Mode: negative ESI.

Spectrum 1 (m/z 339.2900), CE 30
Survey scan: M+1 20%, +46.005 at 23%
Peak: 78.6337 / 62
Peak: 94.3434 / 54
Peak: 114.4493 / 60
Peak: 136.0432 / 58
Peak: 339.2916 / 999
Ion formula probably C21H39O3-. A better scan would help confirm this. It comes off at 2.4 min.

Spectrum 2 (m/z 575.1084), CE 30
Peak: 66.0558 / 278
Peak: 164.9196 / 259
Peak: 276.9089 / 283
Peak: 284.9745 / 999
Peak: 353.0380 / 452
Likely inorganic or metal-containing ion. Estimated probability 0.65. The spectrum may be mixed. It comes off at 2.4 min.

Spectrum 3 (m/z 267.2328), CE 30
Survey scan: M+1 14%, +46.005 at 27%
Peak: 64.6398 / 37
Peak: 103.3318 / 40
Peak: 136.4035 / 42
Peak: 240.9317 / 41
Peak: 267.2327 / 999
Composition C17H31O2-; not identified further. A better scan would help confirm this. It comes off at 2.3 min.

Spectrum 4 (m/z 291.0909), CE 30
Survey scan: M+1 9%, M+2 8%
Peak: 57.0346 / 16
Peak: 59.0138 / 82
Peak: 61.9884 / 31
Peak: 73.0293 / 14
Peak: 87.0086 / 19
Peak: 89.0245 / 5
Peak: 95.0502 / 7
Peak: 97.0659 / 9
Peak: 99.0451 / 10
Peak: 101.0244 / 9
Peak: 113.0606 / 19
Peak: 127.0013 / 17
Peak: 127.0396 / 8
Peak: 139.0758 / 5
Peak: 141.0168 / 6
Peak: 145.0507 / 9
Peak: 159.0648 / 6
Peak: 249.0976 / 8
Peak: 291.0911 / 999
Unassigned. It comes off at 2.3 min.

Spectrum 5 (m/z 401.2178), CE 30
Peak: 59.0138 / 999 "C2H3O2-"
Peak: 85.1272 / 203
Peak: 132.1064 / 230
Peak: 251.0955 / 208
Ion formula probably C20H33O8-. Estimated probability 0.89. The spectrum may be mixed. It comes off at 2.4 min.

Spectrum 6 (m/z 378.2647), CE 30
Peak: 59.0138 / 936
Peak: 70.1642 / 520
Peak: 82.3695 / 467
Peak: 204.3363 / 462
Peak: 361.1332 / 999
Ion formula probably C22H36NO4-. A better scan would help confirm this. Much of the strong signal is not assigned to this ion. It comes off at 2.4 min.

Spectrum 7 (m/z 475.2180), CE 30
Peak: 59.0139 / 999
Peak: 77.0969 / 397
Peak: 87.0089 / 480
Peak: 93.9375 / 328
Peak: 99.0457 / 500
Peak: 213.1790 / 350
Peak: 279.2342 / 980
Ion formula probably C22H35O11-. This ion alone may not settle the call. The spectrum may be mixed. It comes off at 2.3 min.

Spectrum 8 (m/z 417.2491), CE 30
Peak: 59.0138 / 999 "C2H3O2-"
Peak: 87.0091 / 192 "C3H3O3-"
Peak: 120.8542 / 189
Peak: 321.0405 / 162
Peak: 358.8312 / 144
Ion formula probably C21H37O8-. Estimated probability 0.66. The spectrum may be mixed. It comes off at 2.4 min.

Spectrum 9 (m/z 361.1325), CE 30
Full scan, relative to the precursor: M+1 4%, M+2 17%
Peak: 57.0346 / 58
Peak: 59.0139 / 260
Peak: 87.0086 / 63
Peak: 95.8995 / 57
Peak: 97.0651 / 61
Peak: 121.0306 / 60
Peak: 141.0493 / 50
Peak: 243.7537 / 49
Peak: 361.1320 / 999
Unassigned. It comes off at 2.3 min.

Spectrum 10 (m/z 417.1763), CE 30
Peak: 57.0194 / 202
Peak: 59.0138 / 999 "C2H3O2-"
Peak: 328.7210 / 258
Peak: 395.1679 / 219
Ion formula probably C19H29O10-. Estimated probability 0.82. The spectrum may be mixed. It comes off at 2.4 min.

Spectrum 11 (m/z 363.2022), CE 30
Peak: 59.0140 / 999 "C2H3O2-"
Peak: 95.9897 / 300
Peak: 137.9465 / 261
Peak: 292.2681 / 266
Ion formula probably C17H31O8-. Estimated probability 0.59. The spectrum may be mixed. It comes off at 2.4 min.

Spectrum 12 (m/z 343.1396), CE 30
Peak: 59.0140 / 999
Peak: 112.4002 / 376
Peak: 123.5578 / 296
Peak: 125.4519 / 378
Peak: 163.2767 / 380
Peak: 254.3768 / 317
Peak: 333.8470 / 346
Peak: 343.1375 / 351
Composition C16H23O8-; not identified further. A better scan would help confirm this. Much of the strong signal is not assigned to this ion. The spectrum may be mixed. It comes off at 2.4 min.

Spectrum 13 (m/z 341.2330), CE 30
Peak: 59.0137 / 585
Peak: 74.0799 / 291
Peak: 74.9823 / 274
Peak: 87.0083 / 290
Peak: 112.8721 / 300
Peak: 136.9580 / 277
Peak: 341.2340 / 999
Ion formula probably C19H33O5-. The spectrum may be mixed. It comes off at 2.4 min.

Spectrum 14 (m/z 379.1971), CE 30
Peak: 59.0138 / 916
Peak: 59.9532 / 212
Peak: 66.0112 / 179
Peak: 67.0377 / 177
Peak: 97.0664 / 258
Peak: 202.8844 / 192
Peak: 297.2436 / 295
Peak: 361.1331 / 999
Ion formula probably C17H31O9-. This ion alone may not settle the call. Much of the strong signal is not assigned to this ion. The spectrum may be mixed. It comes off at 2.3 min.

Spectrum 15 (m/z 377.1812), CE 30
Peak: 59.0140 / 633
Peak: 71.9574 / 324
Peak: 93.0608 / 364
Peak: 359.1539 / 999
Ion formula probably C17H29O9-. A better scan would help confirm this. Much of the strong signal is not assigned to this ion. The spectrum may be mixed. It comes off at 2.4 min.

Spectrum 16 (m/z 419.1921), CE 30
Peak: 57.0348 / 333 "C3H5O-"
Peak: 59.0140 / 999 "C2H3O2-"
Peak: 73.0298 / 325 "C3H5O2-"
Peak: 99.0458 / 352 "C5H7O2-"
Peak: 204.9677 / 314
Peak: 219.8600 / 310
Peak: 240.2459 / 399
Peak: 375.1103 / 368
Composition C19H31O10-; not identified further. A better scan would help confirm this. Estimated probability 0.95. The spectrum may be mixed. It comes off at 2.3 min.

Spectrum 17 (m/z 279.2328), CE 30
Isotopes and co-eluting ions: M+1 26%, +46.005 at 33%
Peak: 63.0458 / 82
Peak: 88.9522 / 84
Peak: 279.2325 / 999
Ion formula probably C18H31O2-. A better scan would help confirm this. It comes off at 2.4 min.

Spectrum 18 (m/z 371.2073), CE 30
Peak: 59.0139 / 999 "C2H3O2-"
Peak: 87.0087 / 395 "C3H3O3-"
Peak: 133.8695 / 261
Peak: 353.2703 / 337
Ion formula probably C19H31O7-. Estimated probability 0.89. The spectrum may be mixed. It comes off at 2.4 min.

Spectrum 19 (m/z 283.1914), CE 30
Peak: 57.0345 / 999 "C3H5O-"
Peak: 83.0500 / 617 "C5H7O-"
Peak: 87.0086 / 409 "C3H3O3-"
Peak: 99.0444 / 501 "C5H7O2-"
Peak: 201.0263 / 615
Peak: 201.0795 / 394
Peak: 239.2006 / 526
Peak: 283.1911 / 986 "precursor"
Ion formula probably C16H27O4-. A better scan would help confirm this. Estimated probability 0.77. The spectrum may be mixed. It comes off at 2.4 min.

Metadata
Species: Caenorhabditis elegans
Instrument: Thermo Orbitrap ID-X Tribrid
Preparation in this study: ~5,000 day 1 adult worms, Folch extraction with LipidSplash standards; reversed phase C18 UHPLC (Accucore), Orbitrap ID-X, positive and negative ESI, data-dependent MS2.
Run details: medium: NGM plates with OP50, 51 mM NaCl; genotype: osm-8(dr170) ptr-23(dr180) double mutant; material: whole worms (day 1 adults); time: day 1 adult; method: negative mode lipidomics, C18
Title: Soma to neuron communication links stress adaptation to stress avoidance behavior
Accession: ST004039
